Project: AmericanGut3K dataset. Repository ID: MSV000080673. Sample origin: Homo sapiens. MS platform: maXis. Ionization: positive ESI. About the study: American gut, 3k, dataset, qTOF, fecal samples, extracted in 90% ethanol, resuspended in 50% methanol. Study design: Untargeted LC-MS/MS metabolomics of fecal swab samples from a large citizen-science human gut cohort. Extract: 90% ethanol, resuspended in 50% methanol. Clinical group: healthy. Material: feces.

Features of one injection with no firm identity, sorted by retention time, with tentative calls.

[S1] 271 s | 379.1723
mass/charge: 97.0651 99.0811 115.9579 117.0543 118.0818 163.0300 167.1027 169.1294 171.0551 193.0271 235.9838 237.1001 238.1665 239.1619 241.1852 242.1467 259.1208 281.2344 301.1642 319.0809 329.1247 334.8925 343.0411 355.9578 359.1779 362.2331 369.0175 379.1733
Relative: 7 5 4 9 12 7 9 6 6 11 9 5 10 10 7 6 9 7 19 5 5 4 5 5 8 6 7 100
Tentative composition C18H28NaO7+. A better scan would help confirm this.

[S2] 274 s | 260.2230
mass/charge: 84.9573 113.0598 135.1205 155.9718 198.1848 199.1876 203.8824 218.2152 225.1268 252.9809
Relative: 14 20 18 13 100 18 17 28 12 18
Tentative composition C14H30NO3+. A better scan would help confirm this.

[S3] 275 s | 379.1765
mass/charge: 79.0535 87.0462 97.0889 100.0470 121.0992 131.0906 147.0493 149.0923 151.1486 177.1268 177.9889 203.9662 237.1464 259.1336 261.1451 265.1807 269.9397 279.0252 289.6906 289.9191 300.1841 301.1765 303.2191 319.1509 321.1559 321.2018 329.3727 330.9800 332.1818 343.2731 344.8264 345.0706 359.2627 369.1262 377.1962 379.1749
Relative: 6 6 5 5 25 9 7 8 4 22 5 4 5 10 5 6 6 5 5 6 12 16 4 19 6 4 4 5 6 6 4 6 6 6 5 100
Tentative composition C20H27O7+. A better scan would help confirm this.

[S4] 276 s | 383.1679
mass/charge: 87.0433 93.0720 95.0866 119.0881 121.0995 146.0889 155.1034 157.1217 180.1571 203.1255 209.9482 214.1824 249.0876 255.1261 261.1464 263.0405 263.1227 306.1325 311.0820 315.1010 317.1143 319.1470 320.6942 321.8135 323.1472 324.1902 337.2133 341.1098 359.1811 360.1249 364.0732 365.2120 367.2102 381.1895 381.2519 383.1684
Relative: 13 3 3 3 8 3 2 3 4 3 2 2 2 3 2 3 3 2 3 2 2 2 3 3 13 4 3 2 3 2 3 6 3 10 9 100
Tentative composition C17H28NaO8+.

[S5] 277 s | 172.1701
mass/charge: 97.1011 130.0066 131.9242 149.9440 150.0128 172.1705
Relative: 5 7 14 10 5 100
Tentative composition C10H22NO+.

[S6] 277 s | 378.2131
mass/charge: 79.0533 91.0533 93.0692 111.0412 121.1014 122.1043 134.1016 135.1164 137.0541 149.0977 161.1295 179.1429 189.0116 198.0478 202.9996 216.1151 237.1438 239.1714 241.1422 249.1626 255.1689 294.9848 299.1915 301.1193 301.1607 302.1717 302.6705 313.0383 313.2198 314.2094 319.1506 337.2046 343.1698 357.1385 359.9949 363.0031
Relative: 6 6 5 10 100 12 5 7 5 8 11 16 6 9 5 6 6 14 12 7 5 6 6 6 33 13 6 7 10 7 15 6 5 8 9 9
Tentative composition C17H32NO8+. A better scan would help confirm this. Estimated probability 0.78.
Peak formulas, by exact mass: 79.0533 = C6H7+; 91.0533 = C7H7+; 93.0692 = C7H9+; 121.1014 = C9H13+; 135.1164 = C10H15+; 179.1429 = C12H19O+ loss of C5H13NO7; 241.1422 = C13H21O4+ loss of C4H11NO4

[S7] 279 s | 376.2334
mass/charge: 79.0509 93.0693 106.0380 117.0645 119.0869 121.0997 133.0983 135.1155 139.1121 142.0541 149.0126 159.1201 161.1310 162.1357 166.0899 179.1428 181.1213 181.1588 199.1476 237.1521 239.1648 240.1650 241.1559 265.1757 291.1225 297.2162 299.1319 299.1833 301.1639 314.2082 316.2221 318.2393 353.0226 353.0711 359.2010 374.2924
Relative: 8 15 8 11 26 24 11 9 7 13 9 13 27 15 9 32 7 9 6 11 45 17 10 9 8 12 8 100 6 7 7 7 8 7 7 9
C18H34NO7+; most likely C18H30O7 as [M+NH4]+. No structure assigned. A better scan would help confirm this. Estimated probability 0.89.
Peak formulas, by exact mass: 93.0693 = C7H9+; 135.1155 = C10H15+; 139.1121 = C9H15O+; 179.1428 = C12H19O+ loss of C6H15NO6; 181.1213 = C11H17O2+ loss of C7H17NO5; 181.1588 = C12H21O+ loss of C6H13NO6; 199.1476 = C15H19+ loss of C3H15NO7; 239.1648 = C14H23O3+ loss of C4H11NO4; 299.1833 = C16H27O5+ loss of C2H7NO2; 301.1639 = C15H25O6+ loss of C3H9NO

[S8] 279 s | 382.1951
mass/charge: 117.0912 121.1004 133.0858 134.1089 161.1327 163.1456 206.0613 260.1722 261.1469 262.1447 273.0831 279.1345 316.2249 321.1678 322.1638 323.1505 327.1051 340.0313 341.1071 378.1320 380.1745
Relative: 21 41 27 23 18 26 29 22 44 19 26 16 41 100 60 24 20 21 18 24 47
Tentative composition C22H25FN3O2+. A better scan would help confirm this.

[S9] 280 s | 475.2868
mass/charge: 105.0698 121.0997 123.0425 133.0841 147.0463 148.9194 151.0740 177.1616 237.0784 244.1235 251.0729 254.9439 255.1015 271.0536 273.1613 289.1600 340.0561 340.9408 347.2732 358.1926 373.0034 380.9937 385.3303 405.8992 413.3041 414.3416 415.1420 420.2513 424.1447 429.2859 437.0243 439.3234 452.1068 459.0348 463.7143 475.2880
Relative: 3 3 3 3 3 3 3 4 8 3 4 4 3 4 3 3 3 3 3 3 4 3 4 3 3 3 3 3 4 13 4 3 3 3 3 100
Tentative composition C28H43O4S+. A better scan would help confirm this.

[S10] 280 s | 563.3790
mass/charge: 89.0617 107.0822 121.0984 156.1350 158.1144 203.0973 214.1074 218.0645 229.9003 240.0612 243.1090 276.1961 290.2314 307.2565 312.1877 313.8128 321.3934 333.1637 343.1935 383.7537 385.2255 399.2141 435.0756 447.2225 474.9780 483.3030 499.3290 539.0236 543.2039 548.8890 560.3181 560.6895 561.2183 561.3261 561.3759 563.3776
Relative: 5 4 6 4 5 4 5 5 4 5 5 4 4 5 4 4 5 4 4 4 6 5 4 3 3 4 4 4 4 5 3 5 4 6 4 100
Tentative composition C27H56NaO10+. Another ion of the same compound would help confirm this.

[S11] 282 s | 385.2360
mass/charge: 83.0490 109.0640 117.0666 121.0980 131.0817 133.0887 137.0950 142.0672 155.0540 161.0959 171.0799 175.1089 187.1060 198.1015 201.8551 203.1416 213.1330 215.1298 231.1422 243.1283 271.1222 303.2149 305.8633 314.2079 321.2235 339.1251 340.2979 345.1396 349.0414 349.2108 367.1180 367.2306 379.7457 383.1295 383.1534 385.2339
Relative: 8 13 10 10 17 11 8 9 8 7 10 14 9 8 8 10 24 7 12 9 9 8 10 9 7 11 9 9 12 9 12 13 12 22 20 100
Tentative composition C24H33O4+. A better scan would help confirm this. Much of the strong signal is not assigned to this ion.

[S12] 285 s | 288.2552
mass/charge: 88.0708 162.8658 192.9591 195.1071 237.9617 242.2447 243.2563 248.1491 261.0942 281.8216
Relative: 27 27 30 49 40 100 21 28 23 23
The ion is C16H34NO3+. A better scan would help confirm this.

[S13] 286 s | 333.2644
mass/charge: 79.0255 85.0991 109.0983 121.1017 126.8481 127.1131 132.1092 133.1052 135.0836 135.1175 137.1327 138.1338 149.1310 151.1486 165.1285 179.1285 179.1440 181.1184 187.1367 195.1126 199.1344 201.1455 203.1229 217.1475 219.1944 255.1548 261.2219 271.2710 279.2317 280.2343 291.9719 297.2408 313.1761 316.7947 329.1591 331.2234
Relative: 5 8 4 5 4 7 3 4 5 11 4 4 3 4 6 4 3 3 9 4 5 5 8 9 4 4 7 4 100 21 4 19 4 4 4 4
C18H37O5+; most likely C18H36O5 as [M+H]+. No structure assigned. Class: Fatty Acyls. Estimated probability 0.80.
Peak formulas, by exact mass: 121.1017 = C9H13+; 135.1175 = C10H15+ loss of C8H22O5; 137.1327 = C10H17+ loss of C8H20O5; 151.1486 = C11H19+ loss of C7H18O5; 261.2219 = C18H29O+ loss of H8O4; 279.2317 = C18H31O2+ loss of 3 H2O; 297.2408 = C18H33O3+ loss of 2 H2O
Possible structures for C18H36O5 [M+H]+ (probability): Isophloionolic acid, O=C(O)CCCCCCCC(O)C(O)CCCCCCCCO: 0.09; 9,10,12-trihydroxyoctadecanoic acid, CCCCCCC(O)CC(O)C(O)CCCCCCCC(=O)O: 0.09; something else: 0.82

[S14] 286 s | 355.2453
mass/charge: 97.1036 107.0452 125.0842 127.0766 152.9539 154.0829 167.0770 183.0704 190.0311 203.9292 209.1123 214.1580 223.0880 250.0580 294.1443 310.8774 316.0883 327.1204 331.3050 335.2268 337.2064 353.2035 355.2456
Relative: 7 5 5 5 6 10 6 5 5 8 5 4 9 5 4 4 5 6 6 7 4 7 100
The ion is C18H36NaO5+. Another ion of the same compound would help confirm this.

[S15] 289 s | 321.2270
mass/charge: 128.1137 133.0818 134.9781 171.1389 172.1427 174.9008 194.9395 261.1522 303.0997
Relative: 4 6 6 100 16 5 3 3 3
The ion is C16H33O6+. A better scan would help confirm this.

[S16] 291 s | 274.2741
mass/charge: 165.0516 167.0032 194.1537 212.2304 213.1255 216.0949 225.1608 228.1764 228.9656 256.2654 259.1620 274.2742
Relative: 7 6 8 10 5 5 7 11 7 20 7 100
Tentative composition C16H36NO2+.
